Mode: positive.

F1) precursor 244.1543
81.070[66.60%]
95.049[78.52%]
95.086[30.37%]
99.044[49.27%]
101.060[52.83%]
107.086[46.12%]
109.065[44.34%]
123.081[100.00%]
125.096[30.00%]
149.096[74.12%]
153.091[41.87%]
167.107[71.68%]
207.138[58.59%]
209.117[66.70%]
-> Ion C12H22NO4+, likely [M+NH4]+ of C12H18O4; structure open. RT = 105 s.
Assigned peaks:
  81.070 C6H9+ (C6H13NO4 lost)
  95.049 C6H7O+ (C6H15NO3 lost)
  95.086 C7H11+ (C5H11NO4 lost)
  99.044 C5H7O2+ (C7H15NO2 lost)
  101.060 C5H9O2+ (C7H13NO2 lost)
  107.086 C8H11+ (C4H11NO4 lost)
  109.065 C7H9O+ (C5H13NO3 lost)
  123.081 C8H11O+ (C4H11NO3 lost)
  125.096 C8H13O+ (C4H9NO3 lost)
  149.096 C10H13O+ (C2H9NO3 lost)
  153.091 C9H13O2+ (C3H9NO2 lost)
  167.107 C10H15O2+ (C2H7NO2 lost)
  209.117 C12H17O3+ (H2O + NH3 lost)

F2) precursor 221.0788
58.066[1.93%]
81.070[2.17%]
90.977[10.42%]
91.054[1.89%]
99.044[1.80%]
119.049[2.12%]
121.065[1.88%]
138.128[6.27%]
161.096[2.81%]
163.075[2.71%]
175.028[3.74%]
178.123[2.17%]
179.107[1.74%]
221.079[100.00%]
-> Tentative composition C10H14NaO4+. This scan alone may not settle the call. RT = 106 s

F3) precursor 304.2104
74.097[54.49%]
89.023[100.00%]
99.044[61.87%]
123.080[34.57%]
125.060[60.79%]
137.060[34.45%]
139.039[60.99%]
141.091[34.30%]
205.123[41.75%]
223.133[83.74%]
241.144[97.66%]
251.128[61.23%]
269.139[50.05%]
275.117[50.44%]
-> Tentative composition C15H30NO5+. This spectrum alone may not be enough to confirm it. RT = 106 s.
Assigned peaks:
  89.023 C3H5O3+
  99.044 C5H7O2+
  123.080 C8H11O+ (C7H19NO4 lost)
  125.060 C7H9O2+ (C8H21NO3 lost)
  137.060 C8H9O2+ (C7H21NO3 lost)
  139.039 C7H7O3+ (C8H23NO2 lost)
  141.091 C8H13O2+ (C7H17NO3 lost)
  205.123 C13H17O2+ (C2H13NO3 lost)
  223.133 C13H19O3+ (C2H11NO2 lost)
  241.144 C13H21O4+ (C2H9NO lost)

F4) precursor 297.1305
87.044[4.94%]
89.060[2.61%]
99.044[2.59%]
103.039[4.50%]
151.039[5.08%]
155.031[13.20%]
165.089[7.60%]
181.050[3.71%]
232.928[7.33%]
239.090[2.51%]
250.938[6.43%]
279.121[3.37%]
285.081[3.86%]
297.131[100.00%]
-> Ion C13H22NaO6+, likely [M+Na]+ of C13H22O6; structure open. RT = 107 s.
Assigned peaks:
  87.044 C4H7O2+
  89.060 C4H9O2+
  99.044 C5H7O2+ (C8H15NaO4 lost)
  103.039 C4H7O3+ (C9H15NaO3 lost)
  151.039 C8H7O3+ (C5H15NaO3 lost)
  155.031 C5H8NaO4+ (C8H14O2 lost)
  165.089 C8H14NaO2+ (C5H8O4 lost)
  279.121 C13H20NaO5+ (H2O lost)
  297.131 precursor

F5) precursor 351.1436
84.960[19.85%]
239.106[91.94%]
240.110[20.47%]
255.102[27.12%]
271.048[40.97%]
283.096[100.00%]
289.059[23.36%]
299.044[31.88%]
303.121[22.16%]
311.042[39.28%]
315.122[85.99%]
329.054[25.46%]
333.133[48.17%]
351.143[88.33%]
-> Mass differences fit H2O to 333.133, 2 H2O to 315.122. Tentative formulas, best first: C18H23O7+, score 0.87. Top candidate: [M+H]+ of C18H22O7. Under C18H23O7+: assigned ions: 333.133 C18H21O6+, 315.122 C18H19O5+, 303.121 C17H19O5+, 283.096 C17H15O4+, 255.102 C16H15O3+, 239.106 C16H15O2+. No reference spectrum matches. RT = 108 s

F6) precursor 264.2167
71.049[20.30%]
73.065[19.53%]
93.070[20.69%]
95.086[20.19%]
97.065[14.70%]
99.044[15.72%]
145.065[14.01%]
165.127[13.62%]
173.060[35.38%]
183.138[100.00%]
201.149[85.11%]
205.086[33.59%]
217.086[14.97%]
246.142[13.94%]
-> Ion C13H30NO4+, likely [M+NH4]+ of C13H26O4; structure open. RT = 108 s.
Assigned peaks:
  71.049 C4H7O+ (C9H23NO3 lost)
  73.065 C4H9O+ (C9H21NO3 lost)
  93.070 C7H9+ (C6H21NO4 lost)
  95.086 C7H11+ (C6H19NO4 lost)
  97.065 C6H9O+ (C7H21NO3 lost)
  99.044 C5H7O2+ (C8H23NO2 lost)
  165.127 C11H17O+ (C2H13NO3 lost)
  183.138 C11H19O2+ (C2H11NO2 lost)
  201.149 C11H21O3+ (C2H9NO lost)

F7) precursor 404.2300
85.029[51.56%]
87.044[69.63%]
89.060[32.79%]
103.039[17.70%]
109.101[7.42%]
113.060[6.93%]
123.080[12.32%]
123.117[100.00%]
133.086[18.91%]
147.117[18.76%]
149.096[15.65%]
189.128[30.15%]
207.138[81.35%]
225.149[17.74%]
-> [M+NH4]+ of C19H30O8; a weak lead is CC(=O)C=C(O)C1=C(C)CC(OC2OC(CO)C(O)C(O)C2O)CC1(C)C or something close to it. RT = 108 s.
Chance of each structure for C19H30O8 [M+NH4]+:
  CC(=O)C=C(O)C1=C(C)CC(OC2OC(CO)C(O)C(O)C2O)CC1(C)C, p=30%
  CC(=O)C=CC12OC1(C)CC(OC1OC(CO)C(O)C(O)C1O)CC2(C)C, p=5%
  Citroside A, CC(=O)C=C=C1C(C)(C)CC(O)CC1(C)OC1OC(CO)C(O)C(O)C1O, p=4%
  other, p=61%
Assigned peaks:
  85.029 C4H5O2+
  87.044 C4H7O2+
  89.060 C4H9O2+
  103.039 C4H7O3+
  109.101 C8H13+
  113.060 C6H9O2+
  123.080 C8H11O+
  123.117 C9H15+
  133.086 C6H13O3+
  147.117 C11H15+
  149.096 C10H13O+
  189.128 C13H17O+
  207.138 C13H19O2+ (C6H15NO6 lost)
  225.149 C13H21O3+ (C6H13NO5 lost)

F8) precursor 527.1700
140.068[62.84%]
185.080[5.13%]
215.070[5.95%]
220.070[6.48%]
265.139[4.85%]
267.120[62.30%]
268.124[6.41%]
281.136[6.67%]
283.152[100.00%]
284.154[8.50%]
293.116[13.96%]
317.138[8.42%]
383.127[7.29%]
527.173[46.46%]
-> Ion C22H32NaO13+, likely [M+Na]+ of C22H32O13; structure open. This scan alone may not settle the call. RT = 109 s.
Chance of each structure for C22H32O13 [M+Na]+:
  COc1cc(CC(O)CO)ccc1OC1OC(COC(=O)CC(C)(O)CC(=O)O)C(O)C(O)C1O (in silico), p=13%
  other, p=87%
Assigned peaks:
  185.080 C9H13O4+
  215.070 C13H11O3+
  265.139 C13H22NaO4+
  267.120 C12H20NaO5+
  283.152 C13H24NaO5+
  293.116 C19H17O3+
  527.173 precursor

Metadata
Species: Homo sapiens
MS platform: Q Exactive
This injection: material: oral cavity swab; method: C18 reverse phase, positive ESI, Q Exactive; extract: ethanol-water (9:1); time: day 5
MassIVE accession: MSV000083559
